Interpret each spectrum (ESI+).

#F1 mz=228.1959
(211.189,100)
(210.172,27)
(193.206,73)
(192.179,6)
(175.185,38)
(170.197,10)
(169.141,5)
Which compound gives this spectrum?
Ion formula probably C13H26NO2+. A better scan would help confirm this. Some main peaks are unassigned, so the spectrum may be mixed. Observed at 599 s.

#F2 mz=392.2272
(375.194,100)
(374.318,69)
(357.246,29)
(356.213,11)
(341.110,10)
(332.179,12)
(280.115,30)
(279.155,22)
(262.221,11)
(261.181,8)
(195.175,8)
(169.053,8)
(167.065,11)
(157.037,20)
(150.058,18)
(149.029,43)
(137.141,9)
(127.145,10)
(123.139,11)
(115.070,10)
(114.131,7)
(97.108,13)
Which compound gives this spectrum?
Ion formula probably C18H34NO8+. A better scan would help confirm this. Observed at 635 s.

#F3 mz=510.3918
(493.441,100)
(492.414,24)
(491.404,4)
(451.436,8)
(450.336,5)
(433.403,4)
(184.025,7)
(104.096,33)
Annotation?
Ion formula probably C26H57NO6P+. Observed at 604 s.

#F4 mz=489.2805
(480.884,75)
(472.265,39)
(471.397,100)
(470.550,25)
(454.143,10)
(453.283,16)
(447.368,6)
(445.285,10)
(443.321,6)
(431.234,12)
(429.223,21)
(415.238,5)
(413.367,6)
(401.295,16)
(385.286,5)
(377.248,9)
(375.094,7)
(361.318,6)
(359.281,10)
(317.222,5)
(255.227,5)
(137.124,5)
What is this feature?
Ion formula probably C26H42NaO7+. A better scan would help confirm this. Observed at 636 s.

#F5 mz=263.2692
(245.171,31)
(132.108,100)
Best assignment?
Ion formula probably C14H35N2O2+. A better scan would help confirm this. Some main peaks are unassigned, so the spectrum may be mixed. Observed at 634 s.

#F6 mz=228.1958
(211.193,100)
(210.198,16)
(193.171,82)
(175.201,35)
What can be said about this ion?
Ion formula probably C13H26NO2+. A better scan would help confirm this. Some main peaks are unassigned, so the spectrum may be mixed. Observed at 624 s.

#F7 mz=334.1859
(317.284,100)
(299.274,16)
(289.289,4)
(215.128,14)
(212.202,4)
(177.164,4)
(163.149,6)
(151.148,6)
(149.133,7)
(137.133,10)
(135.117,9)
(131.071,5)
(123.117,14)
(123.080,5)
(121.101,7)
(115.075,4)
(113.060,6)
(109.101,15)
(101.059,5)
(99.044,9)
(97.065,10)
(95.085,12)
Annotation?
Ion formula probably C15H28NO7+. This spectrum alone may not be enough to confirm it. Observed at 636 s.

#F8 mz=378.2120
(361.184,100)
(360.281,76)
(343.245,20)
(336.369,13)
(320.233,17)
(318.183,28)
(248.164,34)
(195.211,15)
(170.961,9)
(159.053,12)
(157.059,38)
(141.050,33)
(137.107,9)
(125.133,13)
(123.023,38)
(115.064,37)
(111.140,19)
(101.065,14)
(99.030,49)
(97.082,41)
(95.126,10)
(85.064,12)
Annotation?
Fragments with one fitting formula: 137.107 C8H13N2+. Observed at 670 s.

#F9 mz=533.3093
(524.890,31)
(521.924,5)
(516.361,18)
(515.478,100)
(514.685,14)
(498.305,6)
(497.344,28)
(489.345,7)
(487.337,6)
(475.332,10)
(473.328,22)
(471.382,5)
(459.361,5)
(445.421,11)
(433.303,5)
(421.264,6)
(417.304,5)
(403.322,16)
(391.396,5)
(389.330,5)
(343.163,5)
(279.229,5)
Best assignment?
Ion formula probably C28H46NaO8+. A better scan would help confirm this. Observed at 592 s.

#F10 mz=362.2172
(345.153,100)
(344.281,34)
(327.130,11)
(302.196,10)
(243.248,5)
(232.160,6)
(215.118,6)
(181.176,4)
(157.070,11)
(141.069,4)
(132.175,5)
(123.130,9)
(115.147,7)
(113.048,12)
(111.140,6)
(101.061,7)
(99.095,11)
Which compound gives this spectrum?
Precursor loses C2H4O2 to 302.196. Ion formula C17H32NO7+; adduct and structure open. A better scan would help confirm this. Observed at 657 s.

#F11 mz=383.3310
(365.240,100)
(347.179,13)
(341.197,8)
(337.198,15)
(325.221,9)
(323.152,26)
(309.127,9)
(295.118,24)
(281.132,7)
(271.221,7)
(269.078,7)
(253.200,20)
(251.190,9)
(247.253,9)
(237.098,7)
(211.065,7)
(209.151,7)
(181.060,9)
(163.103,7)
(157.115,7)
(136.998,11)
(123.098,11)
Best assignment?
Ion formula probably C27H43O+. A better scan would help confirm this. Observed at 617 s.

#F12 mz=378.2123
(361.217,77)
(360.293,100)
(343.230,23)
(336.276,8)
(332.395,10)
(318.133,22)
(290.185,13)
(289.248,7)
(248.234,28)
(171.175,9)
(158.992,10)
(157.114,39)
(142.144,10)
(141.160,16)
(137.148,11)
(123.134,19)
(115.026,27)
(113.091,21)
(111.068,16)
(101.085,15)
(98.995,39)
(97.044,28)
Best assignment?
Fragments with one fitting formula: 171.175 C11H23O+. Observed at 633 s.

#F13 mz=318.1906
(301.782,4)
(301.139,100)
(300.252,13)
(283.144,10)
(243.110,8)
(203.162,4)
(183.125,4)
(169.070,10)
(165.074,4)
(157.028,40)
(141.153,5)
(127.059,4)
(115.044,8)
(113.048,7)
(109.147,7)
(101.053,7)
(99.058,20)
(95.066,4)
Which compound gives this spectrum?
Ion formula C15H28NO6+; adduct and structure open. A better scan would help confirm this. Some main peaks are unassigned, so the spectrum may be mixed. Observed at 622 s.

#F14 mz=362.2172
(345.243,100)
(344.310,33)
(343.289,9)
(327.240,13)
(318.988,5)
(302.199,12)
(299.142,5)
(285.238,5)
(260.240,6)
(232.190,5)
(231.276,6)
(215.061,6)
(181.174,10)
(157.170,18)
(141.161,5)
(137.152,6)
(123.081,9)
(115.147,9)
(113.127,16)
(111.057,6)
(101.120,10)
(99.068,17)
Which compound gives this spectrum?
Ion formula C17H32NO7+; adduct and structure open. A better scan would help confirm this. Observed at 620 s.

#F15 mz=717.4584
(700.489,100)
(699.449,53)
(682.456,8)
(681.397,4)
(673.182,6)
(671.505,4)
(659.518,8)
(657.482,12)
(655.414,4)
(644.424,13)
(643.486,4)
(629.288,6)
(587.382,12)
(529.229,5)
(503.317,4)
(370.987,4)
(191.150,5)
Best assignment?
Precursor loses H2O to 699.449. Ion formula probably C42H61N4O6+. A better scan would help confirm this. Observed at 660 s.

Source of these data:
Organism or sample type: Homo sapiens
Acquired on: LTQ Velos ETD
Method: LC-MS/MS lipidomics positive mode
Clinical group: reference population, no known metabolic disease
Material: blood plasma
Study: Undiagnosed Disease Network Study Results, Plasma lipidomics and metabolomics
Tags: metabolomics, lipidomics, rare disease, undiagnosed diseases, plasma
